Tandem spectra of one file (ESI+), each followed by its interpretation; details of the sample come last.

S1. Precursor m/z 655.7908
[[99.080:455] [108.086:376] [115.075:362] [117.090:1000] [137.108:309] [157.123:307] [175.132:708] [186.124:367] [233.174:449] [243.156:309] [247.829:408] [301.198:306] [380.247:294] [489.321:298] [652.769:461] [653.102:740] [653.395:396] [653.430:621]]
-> Fragments with one fitting formula: 115.075 C6H11O2+, 99.080 C6H11O+. Formula: undetermined. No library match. Retention time: 9.2 min.

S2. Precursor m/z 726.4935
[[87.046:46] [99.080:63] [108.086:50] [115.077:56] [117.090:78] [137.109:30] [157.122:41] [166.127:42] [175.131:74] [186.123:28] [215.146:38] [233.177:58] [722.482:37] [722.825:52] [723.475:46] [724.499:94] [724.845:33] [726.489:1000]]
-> Fragments with one fitting formula: 157.122 C9H17O2+, 99.080 C6H11O+. Formula: undetermined. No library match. Retention time: 9.2 min.

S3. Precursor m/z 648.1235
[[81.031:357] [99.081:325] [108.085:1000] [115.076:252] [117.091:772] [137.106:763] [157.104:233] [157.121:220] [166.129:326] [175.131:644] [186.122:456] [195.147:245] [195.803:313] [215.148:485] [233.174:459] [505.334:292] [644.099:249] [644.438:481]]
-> Fragments with one fitting formula: 137.106 C8H13N2+, 117.091 C6H13O2+. Formula: undetermined. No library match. Retention time: 9.2 min.

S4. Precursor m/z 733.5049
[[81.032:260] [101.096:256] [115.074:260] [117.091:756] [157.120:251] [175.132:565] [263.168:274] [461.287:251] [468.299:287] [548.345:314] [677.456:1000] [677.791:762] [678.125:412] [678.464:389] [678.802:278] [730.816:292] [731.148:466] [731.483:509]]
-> Fragments with one fitting formula: 117.091 C6H13O2+, 101.096 C6H13O+. Formula: undetermined. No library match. Retention time: 9.3 min.

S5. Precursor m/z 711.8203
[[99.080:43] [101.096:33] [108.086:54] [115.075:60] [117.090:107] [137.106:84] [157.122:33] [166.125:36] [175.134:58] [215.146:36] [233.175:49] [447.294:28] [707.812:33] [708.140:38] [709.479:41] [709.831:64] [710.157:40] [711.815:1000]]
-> Fragments with one fitting formula: 157.122 C9H17O2+, 101.096 C6H13O+. Formula: undetermined. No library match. Retention time: 9.3 min.

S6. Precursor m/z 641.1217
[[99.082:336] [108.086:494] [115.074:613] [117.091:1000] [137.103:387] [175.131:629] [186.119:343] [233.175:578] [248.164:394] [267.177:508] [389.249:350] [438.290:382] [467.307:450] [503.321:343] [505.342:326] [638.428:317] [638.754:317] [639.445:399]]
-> Fragments with one fitting formula: 117.091 C6H13O2+. Formula: undetermined. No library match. Retention time: 9.3 min.

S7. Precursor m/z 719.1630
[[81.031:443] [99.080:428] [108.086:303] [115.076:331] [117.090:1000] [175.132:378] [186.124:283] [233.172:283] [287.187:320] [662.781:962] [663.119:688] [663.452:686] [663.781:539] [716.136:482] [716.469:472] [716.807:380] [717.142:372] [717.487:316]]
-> Tentative composition C36H31O16+. A better scan would help confirm this. Much of the strong signal is not assigned to this ion. Retention time: 9.3 min.

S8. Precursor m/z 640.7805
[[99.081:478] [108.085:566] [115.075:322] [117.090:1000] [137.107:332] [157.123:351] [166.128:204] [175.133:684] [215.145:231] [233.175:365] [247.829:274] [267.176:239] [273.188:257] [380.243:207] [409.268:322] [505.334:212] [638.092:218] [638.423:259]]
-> Fragments with one fitting formula: 137.107 C8H13N2+, 99.081 C6H11O+. Formula: undetermined. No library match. Retention time: 9.3 min.

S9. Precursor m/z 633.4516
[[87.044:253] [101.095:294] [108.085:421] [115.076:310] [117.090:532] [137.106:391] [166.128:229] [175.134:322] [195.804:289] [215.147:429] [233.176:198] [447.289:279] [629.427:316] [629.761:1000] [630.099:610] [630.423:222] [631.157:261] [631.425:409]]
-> Fragments with one fitting formula: 115.076 C6H11O2+, 87.044 C4H7O2+. Formula: undetermined. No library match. Retention time: 9.3 min.

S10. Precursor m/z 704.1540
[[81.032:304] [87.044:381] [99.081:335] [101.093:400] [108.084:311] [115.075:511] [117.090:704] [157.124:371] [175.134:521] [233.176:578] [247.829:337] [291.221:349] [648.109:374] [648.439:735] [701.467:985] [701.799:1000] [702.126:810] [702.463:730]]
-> Fragments with one fitting formula: 99.081 C6H11O+, 87.044 C4H7O2+. Formula: undetermined. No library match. Retention time: 9.3 min.

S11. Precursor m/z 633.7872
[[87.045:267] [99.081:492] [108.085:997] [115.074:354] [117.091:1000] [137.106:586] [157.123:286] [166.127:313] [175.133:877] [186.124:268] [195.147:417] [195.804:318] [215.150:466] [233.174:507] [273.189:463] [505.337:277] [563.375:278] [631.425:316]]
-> Fragments with one fitting formula: 157.123 C9H17O2+, 117.091 C6H13O2+, 99.081 C6H11O+. Formula: undetermined. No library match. Retention time: 9.3 min.

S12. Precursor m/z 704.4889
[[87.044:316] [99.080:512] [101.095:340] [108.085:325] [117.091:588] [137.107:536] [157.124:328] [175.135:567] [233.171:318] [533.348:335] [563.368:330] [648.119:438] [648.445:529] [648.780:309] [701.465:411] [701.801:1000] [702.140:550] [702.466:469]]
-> Fragments with one fitting formula: 137.107 C8H13N2+, 117.091 C6H13O2+, 87.044 C4H7O2+. Formula: undetermined. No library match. Retention time: 9.3 min.

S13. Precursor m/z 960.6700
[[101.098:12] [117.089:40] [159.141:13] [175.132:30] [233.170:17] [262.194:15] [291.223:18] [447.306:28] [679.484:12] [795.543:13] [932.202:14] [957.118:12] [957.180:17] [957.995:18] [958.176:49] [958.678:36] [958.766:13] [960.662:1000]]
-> Formula: undetermined. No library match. Retention time: 9.3 min.

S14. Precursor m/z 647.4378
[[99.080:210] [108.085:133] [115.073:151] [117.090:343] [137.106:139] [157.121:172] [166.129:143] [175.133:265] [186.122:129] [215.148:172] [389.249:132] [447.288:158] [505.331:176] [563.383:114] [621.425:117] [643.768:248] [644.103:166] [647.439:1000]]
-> Formula: undetermined. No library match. Retention time: 9.3 min.

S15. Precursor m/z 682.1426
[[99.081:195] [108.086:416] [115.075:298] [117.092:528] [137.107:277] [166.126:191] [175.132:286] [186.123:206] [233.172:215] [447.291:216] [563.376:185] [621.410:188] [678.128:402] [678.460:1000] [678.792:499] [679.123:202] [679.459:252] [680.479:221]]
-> Fragments with one fitting formula: 137.107 C8H13N2+. Formula: undetermined. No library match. Retention time: 9.3 min.

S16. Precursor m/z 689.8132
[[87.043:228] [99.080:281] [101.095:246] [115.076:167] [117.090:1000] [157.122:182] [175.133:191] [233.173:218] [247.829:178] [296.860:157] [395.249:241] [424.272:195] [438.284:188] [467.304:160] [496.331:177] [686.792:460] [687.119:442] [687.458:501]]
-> Fragments with one fitting formula: 157.122 C9H17O2+, 115.076 C6H11O2+, 99.080 C6H11O+. Formula: undetermined. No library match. Retention time: 9.4 min.

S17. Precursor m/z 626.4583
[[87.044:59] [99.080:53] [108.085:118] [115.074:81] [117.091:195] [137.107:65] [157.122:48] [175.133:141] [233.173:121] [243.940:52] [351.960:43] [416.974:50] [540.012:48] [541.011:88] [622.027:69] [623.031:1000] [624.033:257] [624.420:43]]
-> Fragments with one fitting formula: 137.107 C8H13N2+, 117.091 C6H13O2+, 99.080 C6H11O+, 87.044 C4H7O2+. Formula: undetermined. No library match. Retention time: 9.4 min.

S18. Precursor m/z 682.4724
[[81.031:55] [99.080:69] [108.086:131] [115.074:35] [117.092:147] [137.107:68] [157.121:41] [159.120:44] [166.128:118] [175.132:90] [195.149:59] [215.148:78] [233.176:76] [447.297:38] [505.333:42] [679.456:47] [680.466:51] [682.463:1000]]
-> Fragments with one fitting formula: 137.107 C8H13N2+. Formula: undetermined. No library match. Retention time: 9.4 min.

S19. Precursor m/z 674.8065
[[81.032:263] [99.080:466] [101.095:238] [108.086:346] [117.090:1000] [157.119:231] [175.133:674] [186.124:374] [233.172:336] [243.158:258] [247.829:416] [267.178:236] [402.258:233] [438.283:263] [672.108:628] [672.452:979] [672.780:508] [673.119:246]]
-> Fragments with one fitting formula: 99.080 C6H11O+. Formula: undetermined. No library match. Retention time: 9.4 min.

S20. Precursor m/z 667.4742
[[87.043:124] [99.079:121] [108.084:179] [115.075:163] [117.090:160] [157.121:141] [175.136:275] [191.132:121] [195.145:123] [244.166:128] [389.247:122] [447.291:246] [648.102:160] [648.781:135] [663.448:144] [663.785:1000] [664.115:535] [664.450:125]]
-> Fragments with one fitting formula: 115.075 C6H11O2+. Formula: undetermined. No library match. Retention time: 9.4 min.

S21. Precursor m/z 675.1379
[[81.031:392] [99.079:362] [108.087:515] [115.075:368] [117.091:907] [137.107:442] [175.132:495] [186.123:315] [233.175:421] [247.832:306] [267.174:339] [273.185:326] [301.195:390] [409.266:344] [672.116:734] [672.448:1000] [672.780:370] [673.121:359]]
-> Fragments with one fitting formula: 137.107 C8H13N2+, 117.091 C6H13O2+, 115.075 C6H11O2+. Formula: undetermined. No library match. Retention time: 9.4 min.

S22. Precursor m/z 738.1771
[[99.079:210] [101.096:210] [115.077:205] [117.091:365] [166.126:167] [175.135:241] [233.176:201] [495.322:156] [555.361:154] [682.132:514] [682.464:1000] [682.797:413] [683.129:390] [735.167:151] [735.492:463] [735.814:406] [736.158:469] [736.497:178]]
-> Fragments with one fitting formula: 117.091 C6H13O2+, 101.096 C6H13O+. Formula: undetermined. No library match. Retention time: 9.5 min.

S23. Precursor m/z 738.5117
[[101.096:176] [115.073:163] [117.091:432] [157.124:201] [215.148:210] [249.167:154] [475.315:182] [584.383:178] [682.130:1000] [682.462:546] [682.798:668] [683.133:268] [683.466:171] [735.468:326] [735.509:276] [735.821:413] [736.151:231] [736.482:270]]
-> Fragments with one fitting formula: 117.091 C6H13O2+, 101.096 C6H13O+. Formula: undetermined. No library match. Retention time: 9.5 min.

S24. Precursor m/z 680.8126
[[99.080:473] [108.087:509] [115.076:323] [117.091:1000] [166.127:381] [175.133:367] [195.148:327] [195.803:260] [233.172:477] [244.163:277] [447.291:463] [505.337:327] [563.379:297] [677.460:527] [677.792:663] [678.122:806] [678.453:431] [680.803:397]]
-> Fragments with one fitting formula: 117.091 C6H13O2+. Formula: undetermined. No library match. Retention time: 9.5 min.

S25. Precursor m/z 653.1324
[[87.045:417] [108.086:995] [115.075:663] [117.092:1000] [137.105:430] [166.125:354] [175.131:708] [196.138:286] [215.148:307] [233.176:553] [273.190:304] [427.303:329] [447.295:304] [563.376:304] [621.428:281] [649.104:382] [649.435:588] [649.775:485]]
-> Fragments with one fitting formula: 115.075 C6H11O2+. Formula: undetermined. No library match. Retention time: 9.5 min.
